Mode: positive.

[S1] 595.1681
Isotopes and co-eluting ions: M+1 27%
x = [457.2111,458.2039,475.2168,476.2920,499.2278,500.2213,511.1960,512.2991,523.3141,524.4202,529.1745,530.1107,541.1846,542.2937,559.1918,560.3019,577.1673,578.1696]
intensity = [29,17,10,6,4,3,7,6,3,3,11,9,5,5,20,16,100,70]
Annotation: Ion formula probably C27H31O15+. A better scan would help confirm this. Much of the strong signal is not assigned to this ion. tR 36.5 min. Energy setting: 35.

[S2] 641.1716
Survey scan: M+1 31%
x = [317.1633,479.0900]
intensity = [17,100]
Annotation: Ion formula probably C28H33O17+. A better scan would help confirm this. Much of the strong signal is not assigned to this ion. tR 36.5 min. Energy setting: 35.

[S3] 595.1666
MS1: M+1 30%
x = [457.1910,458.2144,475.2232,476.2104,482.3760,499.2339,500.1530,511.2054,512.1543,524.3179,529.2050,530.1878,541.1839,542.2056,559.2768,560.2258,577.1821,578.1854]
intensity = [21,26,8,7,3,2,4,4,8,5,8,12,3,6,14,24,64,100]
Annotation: Ion formula probably C27H31O15+. A better scan would help confirm this. Much of the strong signal is not assigned to this ion. tR 36.5 min. Energy setting: 35.

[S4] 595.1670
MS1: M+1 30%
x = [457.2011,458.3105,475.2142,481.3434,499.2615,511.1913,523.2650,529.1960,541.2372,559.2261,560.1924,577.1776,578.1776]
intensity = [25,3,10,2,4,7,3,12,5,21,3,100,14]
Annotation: Ion formula probably C27H31O15+. A better scan would help confirm this. Much of the strong signal is not assigned to this ion. tR 36.5 min. Energy setting: 35.

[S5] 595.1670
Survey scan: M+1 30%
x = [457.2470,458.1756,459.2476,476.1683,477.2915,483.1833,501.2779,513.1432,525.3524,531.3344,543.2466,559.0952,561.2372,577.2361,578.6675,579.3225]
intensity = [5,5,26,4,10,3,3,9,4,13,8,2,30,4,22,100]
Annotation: Ion formula probably C27H31O15+. A better scan would help confirm this. Much of the strong signal is not assigned to this ion. tR 36.5 min. Energy setting: 35.

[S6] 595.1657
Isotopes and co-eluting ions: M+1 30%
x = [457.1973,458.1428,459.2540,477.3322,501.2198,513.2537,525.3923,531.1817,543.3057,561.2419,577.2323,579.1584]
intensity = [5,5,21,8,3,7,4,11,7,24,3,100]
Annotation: Ion formula probably C27H31O15+. Much of the strong signal is not assigned to this ion. tR 36.6 min. Energy setting: 35.

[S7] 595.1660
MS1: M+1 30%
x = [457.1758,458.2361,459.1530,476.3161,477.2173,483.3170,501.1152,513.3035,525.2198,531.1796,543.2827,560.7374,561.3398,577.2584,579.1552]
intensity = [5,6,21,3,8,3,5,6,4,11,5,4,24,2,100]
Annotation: Ion formula probably C27H31O15+. A better scan would help confirm this. Much of the strong signal is not assigned to this ion. tR 36.6 min. Energy setting: 35.

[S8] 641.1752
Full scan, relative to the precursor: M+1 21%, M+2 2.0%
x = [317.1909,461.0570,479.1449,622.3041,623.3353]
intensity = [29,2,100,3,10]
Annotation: Tentative formulas, best first: C25H39O15P2+, score 0.51. Top candidate: [M+H]+ of C25H38O15P2. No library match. tR 36.8 min. Energy setting: 35.

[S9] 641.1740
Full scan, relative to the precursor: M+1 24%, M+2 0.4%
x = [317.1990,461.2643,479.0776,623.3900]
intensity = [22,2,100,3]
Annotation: Ion formula probably C28H33O17+. A better scan would help confirm this. tR 36.8 min. Energy setting: 35.

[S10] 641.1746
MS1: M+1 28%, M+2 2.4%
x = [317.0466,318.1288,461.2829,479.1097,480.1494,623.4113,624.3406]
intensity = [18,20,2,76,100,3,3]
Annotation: Tentative formulas, best first: C32H30N2NaO11+, score 0.39. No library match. tR 36.9 min. Energy setting: 35.

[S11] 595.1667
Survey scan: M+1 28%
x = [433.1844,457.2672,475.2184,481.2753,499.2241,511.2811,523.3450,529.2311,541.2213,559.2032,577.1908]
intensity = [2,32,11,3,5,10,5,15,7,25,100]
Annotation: Ion formula probably C27H31O15+. A better scan would help confirm this. Much of the strong signal is not assigned to this ion. tR 36.9 min. Energy setting: 35.

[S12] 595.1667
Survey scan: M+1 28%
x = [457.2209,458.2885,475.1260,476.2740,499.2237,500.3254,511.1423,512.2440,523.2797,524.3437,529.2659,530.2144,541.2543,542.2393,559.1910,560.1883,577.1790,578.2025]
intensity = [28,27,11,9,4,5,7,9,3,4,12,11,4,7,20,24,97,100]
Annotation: Ion formula probably C27H31O15+. A better scan would help confirm this. Much of the strong signal is not assigned to this ion. tR 36.9 min. Energy setting: 35.

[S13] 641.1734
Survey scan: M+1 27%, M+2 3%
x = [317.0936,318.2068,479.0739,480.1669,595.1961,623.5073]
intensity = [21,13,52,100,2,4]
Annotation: Ion formula probably C28H33O17+. A better scan would help confirm this. tR 36.9 min. Energy setting: 35.

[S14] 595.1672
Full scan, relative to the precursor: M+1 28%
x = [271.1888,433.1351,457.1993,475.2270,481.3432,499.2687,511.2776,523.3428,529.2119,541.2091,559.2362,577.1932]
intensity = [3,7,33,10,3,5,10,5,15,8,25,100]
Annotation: Ion formula probably C27H31O15+. A better scan would help confirm this. Much of the strong signal is not assigned to this ion. tR 36.9 min. Energy setting: 35.

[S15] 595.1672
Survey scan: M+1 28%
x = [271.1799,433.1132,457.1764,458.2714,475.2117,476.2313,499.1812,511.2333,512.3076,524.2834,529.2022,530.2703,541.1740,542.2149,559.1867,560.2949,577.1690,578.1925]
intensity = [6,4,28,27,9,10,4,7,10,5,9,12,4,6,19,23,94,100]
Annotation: Ion formula probably C27H31O15+. A better scan would help confirm this. Much of the strong signal is not assigned to this ion. tR 36.9 min. Energy setting: 35.

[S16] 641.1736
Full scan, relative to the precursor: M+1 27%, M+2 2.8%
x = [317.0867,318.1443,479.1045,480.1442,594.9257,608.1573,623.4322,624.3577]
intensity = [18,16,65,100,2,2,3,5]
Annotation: Ion formula probably C28H33O17+. A better scan would help confirm this. tR 37.0 min. Energy setting: 35.

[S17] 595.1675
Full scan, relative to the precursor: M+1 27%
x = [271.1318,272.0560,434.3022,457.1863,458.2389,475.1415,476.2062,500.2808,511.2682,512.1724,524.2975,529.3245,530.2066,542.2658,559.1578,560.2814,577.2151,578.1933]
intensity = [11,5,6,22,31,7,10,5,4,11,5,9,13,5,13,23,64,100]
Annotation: Ion formula probably C27H31O15+. A better scan would help confirm this. Much of the strong signal is not assigned to this ion. tR 37.0 min. Energy setting: 35.

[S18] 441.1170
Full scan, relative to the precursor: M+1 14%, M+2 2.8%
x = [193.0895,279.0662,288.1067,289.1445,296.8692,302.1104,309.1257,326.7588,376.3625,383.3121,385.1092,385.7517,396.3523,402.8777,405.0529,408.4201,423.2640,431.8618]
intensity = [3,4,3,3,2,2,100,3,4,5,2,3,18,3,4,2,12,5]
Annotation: No formula scored well. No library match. tR 37.2 min. Energy setting: 35.

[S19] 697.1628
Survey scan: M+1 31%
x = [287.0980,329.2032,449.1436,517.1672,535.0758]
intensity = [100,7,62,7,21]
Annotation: Tentative formulas, best first: C29H34N2O16P+, score 0.09. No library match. tR 37.3 min. Energy setting: 35.

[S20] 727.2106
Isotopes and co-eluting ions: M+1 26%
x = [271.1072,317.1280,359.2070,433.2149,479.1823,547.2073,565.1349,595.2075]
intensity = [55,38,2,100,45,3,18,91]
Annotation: Tentative formulas, best first: C31H40N2O16P+, score 0.09. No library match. tR 37.6 min. Energy setting: 35.

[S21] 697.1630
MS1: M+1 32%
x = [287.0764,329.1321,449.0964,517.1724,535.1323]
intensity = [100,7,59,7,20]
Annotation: Tentative formulas, best first: C27H37O19S+, score 0.38. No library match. tR 37.7 min. Energy setting: 35.

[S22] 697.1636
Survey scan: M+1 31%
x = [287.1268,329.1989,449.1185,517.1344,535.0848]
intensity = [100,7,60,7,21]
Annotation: Tentative formulas, best first: C34H30N2NaO13+, score 0.41. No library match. tR 37.7 min. Energy setting: 35.

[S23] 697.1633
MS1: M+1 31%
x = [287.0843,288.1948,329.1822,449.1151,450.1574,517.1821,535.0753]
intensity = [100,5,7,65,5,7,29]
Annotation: Tentative formulas, best first: C34H30N2NaO13+, score 0.40. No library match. tR 37.8 min. Energy setting: 35.

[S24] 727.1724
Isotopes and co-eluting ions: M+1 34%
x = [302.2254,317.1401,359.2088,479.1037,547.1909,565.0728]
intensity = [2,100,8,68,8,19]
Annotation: Tentative formulas, best first: C23H41N2O20P2+, score 0.19. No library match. tR 38.1 min. Energy setting: 35.

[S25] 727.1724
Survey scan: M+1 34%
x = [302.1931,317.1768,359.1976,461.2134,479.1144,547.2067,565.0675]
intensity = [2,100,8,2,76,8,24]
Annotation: Tentative formulas, best first: C23H41N2O20P2+, score 0.21. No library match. tR 38.1 min. Energy setting: 35.

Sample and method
Listed for the study as a whole: Petroselinum crispum, blank sample
Acquired on: LTQ-FT (Thermo Fisher Scientific)
Run details: treatment: cultivation shelf grown, 15N labeled; organism: Petroselinum crispum; cultivar: Paramount
Data set: LC-MS analysis of parsley
